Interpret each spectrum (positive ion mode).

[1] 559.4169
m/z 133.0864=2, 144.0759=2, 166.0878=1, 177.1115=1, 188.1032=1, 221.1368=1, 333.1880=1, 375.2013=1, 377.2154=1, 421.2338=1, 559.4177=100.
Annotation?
Ion C29H60NaO8+, likely [M+Na]+ of C29H60O8; structure open. Estimated probability 0.73. Eluted at 591 s.
Possible structures for C29H60O8 [M+Na]+ (probability): CCCCCCCCCCCCCOCCOCCOCCOCCOCCOCCOCCOCC, p=0.36; CCCCCCCCCCCCCCCOCCOCCOCCOCCOCCOCCOCCO, p=0.15; CCCCCCCCCCCCOCCOCCOCCOCCOCCCCCOCCOCCO, p=0.04; not listed, p=0.45
Peaks: m/z 375.2013 C16H32NaO8+; m/z 559.4177 precursor

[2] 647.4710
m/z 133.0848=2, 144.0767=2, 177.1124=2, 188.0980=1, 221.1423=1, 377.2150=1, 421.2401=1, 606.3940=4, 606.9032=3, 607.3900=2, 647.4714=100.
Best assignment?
Ion formula probably C33H68NaO10+. A better scan would help confirm this. Eluted at 588 s.

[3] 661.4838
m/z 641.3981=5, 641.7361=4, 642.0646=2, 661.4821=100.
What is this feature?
Composition C34H70NaO10+; not identified further. This ion alone may not settle the call. Eluted at 614 s.

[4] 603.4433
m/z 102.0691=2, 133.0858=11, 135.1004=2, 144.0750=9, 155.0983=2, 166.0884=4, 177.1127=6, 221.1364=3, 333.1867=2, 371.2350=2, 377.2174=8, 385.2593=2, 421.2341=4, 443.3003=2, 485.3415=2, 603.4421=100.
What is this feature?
Ion C31H64NaO9+, likely [M+Na]+ of C31H64O9; structure open. Estimated probability 0.71. Eluted at 586 s.
Possible structures for C31H64O9 [M+Na]+ (probability): CCCCCCCCCCCCCCCOCCOCCOCCOCCOCCOCCOCCOCCO, p=0.36; CCCCCCCCCCCCCOCCOCCOCCOCCOCCOCCOCCOCCOCC, p=0.17; CCCCCCCCCCCCOCC(C)OCC(C)OCC(C)OCCOCCOCCOCCOCCO, p=0.06; CCCCCCCCCCCCCOCC(C)OCC(C)OCCOCCOCCOCCOCCOCCO, p=0.06; not listed, p=0.35
Peaks: m/z 135.1004 C6H15O3+; m/z 385.2593 C19H38NaO6+; m/z 443.3003 C22H44NaO7+; m/z 485.3415 C25H50NaO7+; m/z 603.4421 precursor

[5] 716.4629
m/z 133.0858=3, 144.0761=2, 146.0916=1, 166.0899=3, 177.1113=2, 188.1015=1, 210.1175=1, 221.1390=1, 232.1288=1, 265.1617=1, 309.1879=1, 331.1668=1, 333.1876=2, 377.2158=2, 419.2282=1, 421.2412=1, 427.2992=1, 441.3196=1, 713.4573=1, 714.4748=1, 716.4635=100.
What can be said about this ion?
Ion formula probably C34H70NO12S+. A better scan would help confirm this. Estimated probability 0.73. Eluted at 578 s.
Peaks: m/z 210.1175 C8H20NO3S+; m/z 331.1668 C23H23O2+; m/z 716.4635 precursor

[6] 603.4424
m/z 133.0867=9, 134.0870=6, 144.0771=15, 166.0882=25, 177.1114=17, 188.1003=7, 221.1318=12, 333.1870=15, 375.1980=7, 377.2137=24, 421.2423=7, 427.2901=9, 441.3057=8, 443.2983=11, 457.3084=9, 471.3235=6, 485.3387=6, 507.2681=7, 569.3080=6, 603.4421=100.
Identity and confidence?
Ion C31H64NaO9+, likely [M+Na]+ of C31H64O9; structure open. Estimated probability 0.73. Eluted at 566 s.
Possible structures for C31H64O9 [M+Na]+ (probability): CCCCCCCCCCCCCCCOCCOCCOCCOCCOCCOCCOCCOCCO, p=0.27; CCCCCCCCCCCCCOCCOCCOCCOCCOCCOCCOCCOCCOCC, p=0.16; CCCCCCCCCCCCOCC(C)OCC(C)OCC(C)OCCOCCOCCOCCOCCO, p=0.04; not listed, p=0.53
Peaks: m/z 375.1980 C16H32NaO8+; m/z 427.2901 C20H43O9+; m/z 441.3057 C21H45O9+; m/z 443.2983 C22H44NaO7+; m/z 457.3084 C23H46NaO7+; m/z 471.3235 C24H48NaO7+; m/z 603.4421 precursor

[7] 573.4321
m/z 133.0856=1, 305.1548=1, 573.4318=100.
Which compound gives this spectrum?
Tentatively CCCCCCCCCCCCCCCCOCCOCCOCCOCCOCCOCCOCCO or a related isomer (C30H62O8, [M+Na]+). A better scan would help confirm this. Estimated probability 0.55. Eluted at 618 s.
Possible structures for C30H62O8 [M+Na]+ (probability): CCCCCCCCCCCCCCCCOCCOCCOCCOCCOCCOCCOCCO, p=0.55; not listed, p=0.45

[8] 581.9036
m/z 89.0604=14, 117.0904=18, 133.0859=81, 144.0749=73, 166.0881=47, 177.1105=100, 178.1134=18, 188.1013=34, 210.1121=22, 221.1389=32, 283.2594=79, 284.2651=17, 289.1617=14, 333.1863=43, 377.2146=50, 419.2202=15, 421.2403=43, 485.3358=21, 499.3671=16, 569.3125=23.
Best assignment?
Low-mass fragments fit 89.0604 C4H9O2+. No confident formula. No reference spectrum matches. Eluted at 590 s.

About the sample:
Study organism: Homo sapiens
MS platform: maXis
Sample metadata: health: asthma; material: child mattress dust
Dataset: Mattress Dust
Tags: asthma
